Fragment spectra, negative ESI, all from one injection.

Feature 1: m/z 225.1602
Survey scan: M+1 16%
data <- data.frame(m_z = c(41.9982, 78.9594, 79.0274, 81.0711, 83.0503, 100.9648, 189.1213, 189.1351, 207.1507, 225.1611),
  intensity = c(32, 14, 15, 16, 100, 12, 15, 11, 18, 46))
C12H21N2O2-; most likely C12H22N2O2 as [M-H]-. No structure assigned. Eluted at 2.5 min. CE 20.
Fragment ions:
  41.9982 = CNO-
  81.0711 = C6H9-
  83.0503 = C5H7O-
  207.1507 = C12H19N2O- (H2O lost)
  225.1611 = C12H21N2O2- (precursor)
Possible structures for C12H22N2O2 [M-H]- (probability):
  1,8-diazacyclotetradeca-7,14-diene-7,14-diol, OC1=NCCCCCC(O)=NCCCCC1 (0.12)
  not listed (0.88)

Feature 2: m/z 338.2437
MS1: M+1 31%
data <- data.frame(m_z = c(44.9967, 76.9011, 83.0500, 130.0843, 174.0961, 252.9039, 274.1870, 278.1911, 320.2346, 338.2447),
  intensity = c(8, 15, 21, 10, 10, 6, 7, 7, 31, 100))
Best ion formula, uncertain: C18H32N3O3-. This ion alone may not settle the call. Eluted at 2.5 min. CE 20.

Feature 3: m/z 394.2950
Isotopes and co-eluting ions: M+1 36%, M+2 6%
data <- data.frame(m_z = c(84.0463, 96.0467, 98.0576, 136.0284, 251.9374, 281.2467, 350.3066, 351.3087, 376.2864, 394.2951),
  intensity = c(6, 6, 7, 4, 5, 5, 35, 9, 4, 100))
C23H40NO4-; most likely C23H41NO4 as [M-H]-. No structure assigned. Eluted at 2.5 min. CE 20.
Fragment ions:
  281.2467 = C18H33O2-
  350.3066 = C22H40NO2- (CO2 lost)
  376.2864 = C23H38NO3- (H2O lost)
  394.2951 = C23H40NO4- (precursor)

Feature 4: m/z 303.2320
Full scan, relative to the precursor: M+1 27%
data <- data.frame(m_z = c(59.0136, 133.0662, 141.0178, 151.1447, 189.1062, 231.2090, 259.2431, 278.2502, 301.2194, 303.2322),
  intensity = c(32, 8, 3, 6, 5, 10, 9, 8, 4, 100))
C20H31O2-; most likely C20H32O2 as [M-H]-. No structure assigned. Eluted at 2.6 min. CE 20.
Fragment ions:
  59.0136 = C2H3O2-
  133.0662 = C9H9O-
  259.2431 = C19H31- (CO2 lost)
  303.2322 = C20H31O2- (precursor)

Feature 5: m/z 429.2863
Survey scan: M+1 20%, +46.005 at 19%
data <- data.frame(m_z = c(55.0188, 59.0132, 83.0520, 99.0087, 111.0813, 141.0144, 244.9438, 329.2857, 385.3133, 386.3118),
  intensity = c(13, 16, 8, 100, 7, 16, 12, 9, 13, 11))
Candidate ion formulas, none certain: C24H37N4O3- 0.11. By mass alone: 111.0813 C7H11O-, 99.0087 C4H3O3-, 59.0132 C2H3O2-, 55.0188 C3H3O-. Eluted at 2.6 min. CE 20.

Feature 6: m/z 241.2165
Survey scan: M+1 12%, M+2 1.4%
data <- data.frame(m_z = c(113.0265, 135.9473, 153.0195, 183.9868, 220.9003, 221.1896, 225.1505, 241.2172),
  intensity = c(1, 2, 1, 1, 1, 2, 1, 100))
C15H29O2-; most likely C15H30O2 as [M-H]-. No structure assigned. Eluted at 2.6 min. CE 20.

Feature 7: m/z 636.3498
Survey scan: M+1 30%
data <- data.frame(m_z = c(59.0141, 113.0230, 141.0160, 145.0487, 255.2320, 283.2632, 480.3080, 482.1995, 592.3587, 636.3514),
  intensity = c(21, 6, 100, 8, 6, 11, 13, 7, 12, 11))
Best ion formula, uncertain: C30H55NO11P-. Some main peaks are unassigned, so the spectrum may be mixed. Eluted at 2.6 min. CE 20.

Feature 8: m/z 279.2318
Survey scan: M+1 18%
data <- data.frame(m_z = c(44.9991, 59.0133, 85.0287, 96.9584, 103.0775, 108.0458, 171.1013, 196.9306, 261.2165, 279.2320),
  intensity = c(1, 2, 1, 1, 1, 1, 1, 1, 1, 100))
C18H31O2-; most likely C18H32O2 as [M-H]-. No structure assigned. Eluted at 2.6 min. CE 20.

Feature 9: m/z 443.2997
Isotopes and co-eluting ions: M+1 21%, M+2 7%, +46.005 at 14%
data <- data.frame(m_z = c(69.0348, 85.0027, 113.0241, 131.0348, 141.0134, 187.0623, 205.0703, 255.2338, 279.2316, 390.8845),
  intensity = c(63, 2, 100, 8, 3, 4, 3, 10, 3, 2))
Best ion formula, uncertain: C24H43O7-. Eluted at 2.7 min. CE 20.
Fragment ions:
  69.0348 = C4H5O-
  113.0241 = C5H5O3-
  131.0348 = C5H7O4-

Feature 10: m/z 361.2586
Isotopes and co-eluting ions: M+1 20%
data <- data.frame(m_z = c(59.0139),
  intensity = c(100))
Best ion formula, uncertain: C19H37O6-. A better scan would help confirm this. Eluted at 2.7 min. CE 20.
Fragment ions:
  59.0139 = C2H3O2-

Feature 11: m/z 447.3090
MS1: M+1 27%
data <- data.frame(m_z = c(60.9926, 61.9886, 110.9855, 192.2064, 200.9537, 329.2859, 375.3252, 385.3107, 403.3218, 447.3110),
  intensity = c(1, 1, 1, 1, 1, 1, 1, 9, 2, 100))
Candidate ion formulas, none certain: C27H43O5- 0.28. Eluted at 2.7 min. CE 20.

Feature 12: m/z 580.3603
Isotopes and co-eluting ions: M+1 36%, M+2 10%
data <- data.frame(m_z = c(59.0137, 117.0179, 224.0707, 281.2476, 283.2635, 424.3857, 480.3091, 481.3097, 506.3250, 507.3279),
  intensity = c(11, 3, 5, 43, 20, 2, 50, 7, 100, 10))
Tentatively the lipid LPC 18:1 (C26H52NO7P, [M+CH3COO]-). The call may need more than this one scan. Eluted at 2.8 min. CE 20.
Fragment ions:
  59.0137 = C2H3O2-
  224.0707 = C14H10NO2-
  281.2476 = C18H33O2-
  283.2635 = C18H35O2-
  480.3091 = C23H47NO7P-
  506.3250 = C25H49NO7P- (C3H6O2 lost)

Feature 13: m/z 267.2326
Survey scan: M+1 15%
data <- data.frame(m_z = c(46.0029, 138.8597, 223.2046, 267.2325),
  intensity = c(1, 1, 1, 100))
Best ion formula, uncertain: C17H31O2-. Eluted at 2.8 min. CE 20.

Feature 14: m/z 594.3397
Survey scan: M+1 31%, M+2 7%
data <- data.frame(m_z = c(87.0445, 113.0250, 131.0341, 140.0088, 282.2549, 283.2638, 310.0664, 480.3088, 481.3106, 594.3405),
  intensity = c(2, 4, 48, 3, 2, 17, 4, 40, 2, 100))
C28H53NO10P-; most likely C28H54NO10P as [M-H]-. No structure assigned. Class: Glycerophospholipids. Eluted at 2.8 min. CE 20.
Fragment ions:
  87.0445 = C4H7O2-
  113.0250 = C5H5O3-
  131.0341 = C5H7O4-
  283.2638 = C18H35O2-
  480.3088 = C23H47NO7P-
  594.3405 = C28H53NO10P- (precursor)

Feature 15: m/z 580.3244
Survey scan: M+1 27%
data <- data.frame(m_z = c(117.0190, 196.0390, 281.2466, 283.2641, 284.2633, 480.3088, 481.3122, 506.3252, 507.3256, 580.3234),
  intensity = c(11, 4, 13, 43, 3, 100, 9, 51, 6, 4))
Tentatively the lipid PE 22:1;O2 (C27H52NO10P, [M-H]-). Eluted at 2.8 min. CE 20.
Fragment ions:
  117.0190 = C4H5O4-
  283.2641 = C18H35O2-
  480.3088 = C23H47NO7P-
  506.3252 = C25H49NO7P- (C2H2O3 lost)
  580.3234 = C27H51NO10P- (precursor)

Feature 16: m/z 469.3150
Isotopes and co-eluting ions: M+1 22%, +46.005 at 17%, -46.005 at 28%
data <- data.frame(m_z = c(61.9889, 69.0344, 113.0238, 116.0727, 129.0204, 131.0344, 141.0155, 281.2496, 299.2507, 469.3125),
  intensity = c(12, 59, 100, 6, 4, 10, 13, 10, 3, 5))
Best ion formula, uncertain: C26H45O7-. A better scan would help confirm this. Eluted at 2.8 min. CE 20.
Fragment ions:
  69.0344 = C4H5O-
  113.0238 = C5H5O3-
  131.0344 = C5H7O4-
  469.3125 = C26H45O7- (precursor)

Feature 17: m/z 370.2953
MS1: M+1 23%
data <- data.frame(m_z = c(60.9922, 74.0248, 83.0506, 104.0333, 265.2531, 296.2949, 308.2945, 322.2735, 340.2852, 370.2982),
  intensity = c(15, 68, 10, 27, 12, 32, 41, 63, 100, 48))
[M-H]- of C21H41NO4; probably Ser-C18:0, CCCCCCCCCCCCCCCCCC(=O)NC(CO)C(=O)O or a near isomer. Class: Carboxylic acids and derivatives. Eluted at 2.8 min. CE 20.
Fragment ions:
  60.9922 = CHO3-
  74.0248 = C2H4NO2-
  83.0506 = C5H7O-
  265.2531 = C18H33O-
  296.2949 = C19H38NO- (C2H2O3 lost)
  308.2945 = C20H38NO- (CH2O3 lost)
  322.2735 = C20H36NO2- (CH4O2 lost)
  340.2852 = C20H38NO3- (CH2O lost)
  370.2982 = C21H40NO4- (precursor)
Possible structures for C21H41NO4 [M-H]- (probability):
  Ser-C18:0, CCCCCCCCCCCCCCCCCC(=O)NC(CO)C(=O)O (0.73)
  not listed (0.27)

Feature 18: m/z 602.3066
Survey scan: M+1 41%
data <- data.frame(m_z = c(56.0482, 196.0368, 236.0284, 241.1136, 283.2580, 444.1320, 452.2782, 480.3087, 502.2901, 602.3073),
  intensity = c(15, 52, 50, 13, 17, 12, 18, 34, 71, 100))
Tentatively the lipid PE 22:1;O2 (C27H52NO10P, [M+Na-2H]-). This ion alone may not settle the call. Eluted at 2.8 min. CE 20.
Fragment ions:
  480.3087 = C23H47NO7P-
  502.2901 = C23H46NNaO7P-
  602.3073 = C27H50NNaO10P- (precursor)

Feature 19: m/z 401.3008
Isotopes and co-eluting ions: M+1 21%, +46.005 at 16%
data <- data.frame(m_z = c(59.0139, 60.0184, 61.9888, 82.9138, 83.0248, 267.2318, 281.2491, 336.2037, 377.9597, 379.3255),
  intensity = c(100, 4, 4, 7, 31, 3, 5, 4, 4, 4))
Candidate ion formulas, none certain: C21H41N2O5- 0.78. Under C21H41N2O5-: fragment formulas: 281.2491 C18H33O2-, 83.0248 C3H3N2O-, 59.0139 C2H3O2-. Eluted at 2.9 min. CE 20.

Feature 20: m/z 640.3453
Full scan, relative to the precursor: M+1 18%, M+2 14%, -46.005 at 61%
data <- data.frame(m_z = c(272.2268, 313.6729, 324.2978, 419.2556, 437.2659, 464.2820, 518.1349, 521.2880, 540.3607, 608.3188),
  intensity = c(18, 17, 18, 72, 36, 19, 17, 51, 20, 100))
Best ion formula, uncertain: C29H55NO12P-. Eluted at 2.9 min. CE 20.
Fragment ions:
  419.2556 = C21H40O6P-
  437.2659 = C21H42O7P-
  521.2880 = C25H46O9P-
  608.3188 = C28H51NO11P- (CH4O lost)

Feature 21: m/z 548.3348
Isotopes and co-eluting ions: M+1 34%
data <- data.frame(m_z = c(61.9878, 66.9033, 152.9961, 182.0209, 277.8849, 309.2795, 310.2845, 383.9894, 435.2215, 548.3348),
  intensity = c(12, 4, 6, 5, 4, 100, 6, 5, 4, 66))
Best ion formula, uncertain: C27H51NO8P-. Class: Glycerophospholipids. Eluted at 3.0 min. CE 20.
Fragment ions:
  152.9961 = C3H6O5P-
  309.2795 = C20H37O2-
  548.3348 = C27H51NO8P- (precursor)

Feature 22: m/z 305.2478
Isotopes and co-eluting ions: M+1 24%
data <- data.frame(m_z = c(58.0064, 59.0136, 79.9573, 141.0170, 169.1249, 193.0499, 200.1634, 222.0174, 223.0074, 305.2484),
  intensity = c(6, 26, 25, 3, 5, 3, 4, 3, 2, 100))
Best ion formula, uncertain: C20H33O2-. Eluted at 3.0 min. CE 20.

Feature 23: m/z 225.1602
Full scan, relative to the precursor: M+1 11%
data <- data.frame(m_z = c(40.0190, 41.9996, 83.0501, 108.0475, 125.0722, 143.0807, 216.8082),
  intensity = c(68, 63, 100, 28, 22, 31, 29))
Best ion formula, uncertain: C12H21N2O2-. Eluted at 3.0 min. CE 20.
Fragment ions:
  40.0190 = C2H2N-
  83.0501 = C5H7O-
  125.0722 = C6H9N2O-

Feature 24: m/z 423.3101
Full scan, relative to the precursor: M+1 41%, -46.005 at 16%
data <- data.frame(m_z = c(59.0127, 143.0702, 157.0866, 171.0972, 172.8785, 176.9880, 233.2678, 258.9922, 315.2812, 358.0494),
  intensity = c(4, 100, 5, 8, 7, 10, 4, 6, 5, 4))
Best ion formula, uncertain: C25H43O5-. Eluted at 3.0 min. CE 20.
Fragment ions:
  143.0702 = C7H11O3-
  157.0866 = C8H13O3-

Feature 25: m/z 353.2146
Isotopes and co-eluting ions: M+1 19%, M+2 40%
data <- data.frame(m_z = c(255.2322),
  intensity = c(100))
Candidate ion formulas, none certain: C20H33O3S- 0.26. Eluted at 3.1 min. CE 20.

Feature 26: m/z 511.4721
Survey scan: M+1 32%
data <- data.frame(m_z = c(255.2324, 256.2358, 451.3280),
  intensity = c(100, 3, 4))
Ion formula C32H63O4-; adduct and structure open. Eluted at 3.1 min. CE 20.
Fragment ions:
  255.2324 = C16H31O2-

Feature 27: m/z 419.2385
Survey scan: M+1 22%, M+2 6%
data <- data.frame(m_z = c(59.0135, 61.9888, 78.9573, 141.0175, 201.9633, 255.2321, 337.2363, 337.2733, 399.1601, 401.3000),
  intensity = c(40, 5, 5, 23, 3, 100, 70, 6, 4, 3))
Best ion formula, uncertain: C22H34F3O4-. This ion alone may not settle the call. Eluted at 3.1 min. CE 20.
Fragment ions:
  59.0135 = C2H3O2-
  141.0175 = C4H4F3O2-
  255.2321 = C16H31O2-

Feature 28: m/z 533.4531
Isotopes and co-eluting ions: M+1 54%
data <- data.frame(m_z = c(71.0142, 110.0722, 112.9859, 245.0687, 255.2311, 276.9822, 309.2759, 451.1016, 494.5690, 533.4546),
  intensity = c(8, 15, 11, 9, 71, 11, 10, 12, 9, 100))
Ion formula C32H62NaO4-; adduct and structure open. This ion alone may not settle the call. Eluted at 3.1 min. CE 20.

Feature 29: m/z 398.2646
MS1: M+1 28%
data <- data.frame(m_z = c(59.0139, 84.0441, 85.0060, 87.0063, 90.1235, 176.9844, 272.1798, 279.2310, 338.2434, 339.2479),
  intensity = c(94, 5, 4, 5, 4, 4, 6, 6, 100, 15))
Candidate ion formulas, none certain: C20H36N3O5- 0.37. Precursor loses C2H4O2 to 338.2434. By mass alone: 59.0139 C2H3O2-. Eluted at 3.1 min. CE 20.

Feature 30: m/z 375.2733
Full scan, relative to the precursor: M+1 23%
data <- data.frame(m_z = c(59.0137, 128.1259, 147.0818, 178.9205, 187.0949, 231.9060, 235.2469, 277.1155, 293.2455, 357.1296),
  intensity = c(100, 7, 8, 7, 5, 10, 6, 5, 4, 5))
Candidate ion formulas, none certain: C20H39O6- 0.56. Top candidate: [M-H]- of C20H40O6. Under C20H39O6-: fragments: 147.0818 C10H11O-, 59.0137 C2H3O2-. Eluted at 3.1 min. CE 20.

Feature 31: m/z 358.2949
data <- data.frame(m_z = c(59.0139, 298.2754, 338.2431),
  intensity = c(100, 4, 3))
[M+CH3COO]- of C18H37NO2; probably Palmitoylethanolamide, CCCCCCCCCCCCCCCC(=O)NCCO or a near isomer. This ion alone may not settle the call. Eluted at 3.2 min. CE 20.
Fragment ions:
  59.0139 = C2H3O2-
  298.2754 = C18H36NO2- (C2H4O2 lost)

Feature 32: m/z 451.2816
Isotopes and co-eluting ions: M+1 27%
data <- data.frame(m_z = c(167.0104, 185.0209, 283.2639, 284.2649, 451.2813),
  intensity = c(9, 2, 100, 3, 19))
[M-H]- of C22H45O7P; probably CCCCCCCCCCCCCCCCCC(=O)OCC(O)COP(=O)(O)OC or a near isomer. Class: Glycerophospholipids. Eluted at 3.2 min. CE 20.
Fragment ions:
  167.0104 = C4H8O5P-
  283.2639 = C18H35O2-
  451.2813 = C22H44O7P- (precursor)
Possible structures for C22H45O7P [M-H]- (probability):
  CCCCCCCCCCCCCCCCCC(=O)OCC(O)COP(=O)(O)OC (0.72)
  CCCCCCCCCCCCCCCCCC(=O)OC(CO)COP(=O)(O)OC (in silico) (0.03)
  not listed (0.25)

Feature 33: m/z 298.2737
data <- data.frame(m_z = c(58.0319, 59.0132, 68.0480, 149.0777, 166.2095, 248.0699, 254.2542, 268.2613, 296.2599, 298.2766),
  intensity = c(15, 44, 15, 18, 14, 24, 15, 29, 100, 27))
Ion formula C18H36NO2-; adduct and structure open. Eluted at 3.2 min. CE 20.

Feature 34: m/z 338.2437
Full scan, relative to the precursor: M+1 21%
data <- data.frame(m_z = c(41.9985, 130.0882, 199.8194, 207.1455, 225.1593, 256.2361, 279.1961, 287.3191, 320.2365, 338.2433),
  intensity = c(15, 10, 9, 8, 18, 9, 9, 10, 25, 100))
Best ion formula, uncertain: C18H32N3O3-. This ion alone may not settle the call. Eluted at 3.2 min. CE 20.

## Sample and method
Source given for the study: Mesocricetus auratus
Mass spectrometer: Agilent 6545 QTOF
Sample metadata: chromatography: Reversed phase; Agilent InfinityLab Poroshell 120 EC-C18 (100 x 3mm,2.7um); material: Brain
Project: Advanced Lipidomics Using UHPLC-ESI-QTOF-MS/MS Reveals Novel Lipids in Hibernating Syrian Hamsters
